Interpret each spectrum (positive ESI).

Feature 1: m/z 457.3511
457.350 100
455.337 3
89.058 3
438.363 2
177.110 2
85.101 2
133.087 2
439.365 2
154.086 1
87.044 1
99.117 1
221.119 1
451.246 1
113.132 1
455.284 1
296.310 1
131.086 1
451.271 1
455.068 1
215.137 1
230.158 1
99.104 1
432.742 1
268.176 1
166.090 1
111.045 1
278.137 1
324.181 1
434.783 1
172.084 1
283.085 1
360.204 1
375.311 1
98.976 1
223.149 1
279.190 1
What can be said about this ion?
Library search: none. No confident formula. Small ions: 133.087 C6H13O3+, 131.086 C10H11+, 113.132 C8H17+, 99.117 C7H15+, 87.044 C4H7O2+, 85.101 C6H13+. Possible markers: 133.087 (polyethylene glycol unit). Retention 6.7 min.

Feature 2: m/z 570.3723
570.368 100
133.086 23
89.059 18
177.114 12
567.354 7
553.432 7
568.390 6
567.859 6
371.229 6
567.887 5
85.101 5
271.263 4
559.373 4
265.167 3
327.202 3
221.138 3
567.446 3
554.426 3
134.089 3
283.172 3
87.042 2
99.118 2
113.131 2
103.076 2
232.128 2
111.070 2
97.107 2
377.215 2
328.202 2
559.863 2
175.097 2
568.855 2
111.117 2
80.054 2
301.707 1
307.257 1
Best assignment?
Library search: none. No confident formula. Small ions: 133.086 C6H13O3+, 111.117 C8H15+, 103.076 C5H11O2+, 89.059 C4H9O2+, 85.101 C6H13+. Possible markers: 133.086 (polyethylene glycol unit), 89.059 (polyethylene glycol unit). Retention 6.7 min.

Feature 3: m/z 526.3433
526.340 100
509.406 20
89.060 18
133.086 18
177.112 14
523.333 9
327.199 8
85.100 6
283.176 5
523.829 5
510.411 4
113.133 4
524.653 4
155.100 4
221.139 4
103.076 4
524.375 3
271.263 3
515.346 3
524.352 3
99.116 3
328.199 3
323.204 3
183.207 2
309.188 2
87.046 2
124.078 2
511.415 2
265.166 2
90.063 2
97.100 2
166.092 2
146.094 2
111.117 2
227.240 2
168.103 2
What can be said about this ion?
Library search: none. No confident formula. Small ions: 133.086 C6H13O3+, 113.133 C8H17+, 111.117 C8H15+, 103.076 C5H11O2+, 97.100 C7H13+, 89.060 C4H9O2+, 85.100 C6H13+. Possible markers: 133.086 (polyethylene glycol unit), 89.060 (polyethylene glycol unit). Retention 6.8 min.
